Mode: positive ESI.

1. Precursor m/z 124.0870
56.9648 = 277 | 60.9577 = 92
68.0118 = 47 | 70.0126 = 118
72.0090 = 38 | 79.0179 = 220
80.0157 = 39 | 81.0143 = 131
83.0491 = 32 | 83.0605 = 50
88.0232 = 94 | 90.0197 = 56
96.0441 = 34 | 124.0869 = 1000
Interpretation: Best ion formula, uncertain: C6H10N3+. This scan alone may not settle the call. Retention 35.0 min. CE 25.

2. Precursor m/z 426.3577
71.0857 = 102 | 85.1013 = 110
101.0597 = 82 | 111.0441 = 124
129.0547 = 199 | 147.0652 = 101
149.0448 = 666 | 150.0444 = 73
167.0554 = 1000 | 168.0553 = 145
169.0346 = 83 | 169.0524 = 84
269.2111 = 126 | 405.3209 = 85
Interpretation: Reads as siloxane background ion. Retention 35.0 min. CE 25.

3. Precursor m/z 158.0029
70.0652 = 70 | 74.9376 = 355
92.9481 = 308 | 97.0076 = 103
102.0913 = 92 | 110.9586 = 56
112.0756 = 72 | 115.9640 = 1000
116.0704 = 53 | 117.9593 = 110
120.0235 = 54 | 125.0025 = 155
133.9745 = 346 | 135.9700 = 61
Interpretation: Reads as inorganic or metal-containing ion. Retention 35.0 min. CE 25.

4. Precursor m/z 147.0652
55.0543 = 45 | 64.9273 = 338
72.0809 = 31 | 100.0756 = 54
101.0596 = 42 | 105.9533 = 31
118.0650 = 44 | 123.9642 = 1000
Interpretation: Composition C6H11O4+; not identified further. Some main peaks are unassigned, so the spectrum may be mixed. The spectrum may be mixed. Retention 35.1 min. CE 25.

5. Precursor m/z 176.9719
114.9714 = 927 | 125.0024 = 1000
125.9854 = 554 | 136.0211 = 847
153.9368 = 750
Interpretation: Reads as inorganic or metal-containing ion. This scan alone may not settle the call. Retention 35.1 min. CE 25.

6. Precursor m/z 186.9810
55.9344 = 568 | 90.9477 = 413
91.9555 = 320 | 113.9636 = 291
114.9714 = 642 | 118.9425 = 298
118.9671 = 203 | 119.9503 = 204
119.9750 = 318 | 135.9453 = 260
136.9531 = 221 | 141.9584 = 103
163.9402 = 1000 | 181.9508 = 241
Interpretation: Reads as inorganic or metal-containing ion. The spectrum may be mixed. Retention 35.2 min. CE 25.

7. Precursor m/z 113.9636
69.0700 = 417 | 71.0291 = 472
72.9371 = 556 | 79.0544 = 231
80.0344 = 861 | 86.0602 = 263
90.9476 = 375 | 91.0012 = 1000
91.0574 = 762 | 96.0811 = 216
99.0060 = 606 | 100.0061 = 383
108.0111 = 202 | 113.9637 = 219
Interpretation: Unknown. Retention 35.2 min. CE 25.

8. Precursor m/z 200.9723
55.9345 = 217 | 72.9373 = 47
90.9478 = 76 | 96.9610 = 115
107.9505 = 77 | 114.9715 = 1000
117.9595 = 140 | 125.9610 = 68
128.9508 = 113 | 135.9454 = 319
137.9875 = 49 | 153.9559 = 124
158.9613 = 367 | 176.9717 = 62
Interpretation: Reads as inorganic or metal-containing ion. Retention 35.2 min. CE 25.

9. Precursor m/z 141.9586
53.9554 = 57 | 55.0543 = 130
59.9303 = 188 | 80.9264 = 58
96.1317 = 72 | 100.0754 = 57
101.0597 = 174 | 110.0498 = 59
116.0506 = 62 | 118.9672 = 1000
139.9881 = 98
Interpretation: Reads as inorganic or metal-containing ion. Retention 35.3 min. CE 25.

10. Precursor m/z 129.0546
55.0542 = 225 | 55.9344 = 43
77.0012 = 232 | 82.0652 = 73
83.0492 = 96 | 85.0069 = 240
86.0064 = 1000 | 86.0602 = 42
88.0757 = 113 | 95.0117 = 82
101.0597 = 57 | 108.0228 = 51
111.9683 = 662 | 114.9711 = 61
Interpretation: Best ion formula, uncertain: C6H9O3+. May be an in-source fragment. Some main peaks are unassigned, so the spectrum may be mixed. The spectrum may be mixed. Retention 35.3 min. CE 25.

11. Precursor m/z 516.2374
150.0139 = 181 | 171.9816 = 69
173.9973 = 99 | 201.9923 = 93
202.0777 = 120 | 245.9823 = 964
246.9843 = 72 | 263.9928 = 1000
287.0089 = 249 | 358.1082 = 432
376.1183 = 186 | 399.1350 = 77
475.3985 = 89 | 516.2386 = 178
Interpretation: Candidate ion formulas, none certain: C23H38N3O8S+ 0.25. Retention 35.3 min. CE 25.

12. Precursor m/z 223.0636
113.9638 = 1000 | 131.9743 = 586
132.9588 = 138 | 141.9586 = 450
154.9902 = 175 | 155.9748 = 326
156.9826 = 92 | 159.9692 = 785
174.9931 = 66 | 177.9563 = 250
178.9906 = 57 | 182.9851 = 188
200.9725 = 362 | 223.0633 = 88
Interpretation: Reads as inorganic or metal-containing ion. This scan alone may not settle the call. Retention 35.4 min. CE 25.

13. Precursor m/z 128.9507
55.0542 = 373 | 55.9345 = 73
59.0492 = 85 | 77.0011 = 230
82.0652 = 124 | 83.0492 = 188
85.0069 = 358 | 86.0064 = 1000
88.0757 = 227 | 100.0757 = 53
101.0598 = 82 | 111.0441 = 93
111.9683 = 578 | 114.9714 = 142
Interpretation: No confident match or formula. Retention 35.4 min. CE 25.

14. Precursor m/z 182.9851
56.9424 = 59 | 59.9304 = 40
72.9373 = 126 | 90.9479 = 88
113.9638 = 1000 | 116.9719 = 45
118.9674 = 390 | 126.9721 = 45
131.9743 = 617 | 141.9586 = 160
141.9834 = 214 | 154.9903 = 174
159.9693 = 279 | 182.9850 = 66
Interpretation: Reads as inorganic or metal-containing ion. Retention 35.4 min. CE 25.

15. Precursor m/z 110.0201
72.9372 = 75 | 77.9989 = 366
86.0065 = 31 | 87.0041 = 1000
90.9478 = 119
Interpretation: Probably not a sample metabolite as such: magnesium adduct ion, MgC2H4N3O+. This scan alone may not settle the call. Retention 35.4 min. CE 25.

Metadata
Organism or sample type: Homo sapiens
Instrument: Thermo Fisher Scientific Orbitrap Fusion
Clinical group: maternal vitamin D deficient (25-D <20 ng/mL)
Extract: methanol
Material: breast milk
This injection: vitamin d status: Low; chromatography: Reversed phase; Phenomenex Luna C18 (100 mm x 1 mm, 3-micron, 100 angstrom Pore); sample source: Maternal Breast Milk MS Ionization
Project: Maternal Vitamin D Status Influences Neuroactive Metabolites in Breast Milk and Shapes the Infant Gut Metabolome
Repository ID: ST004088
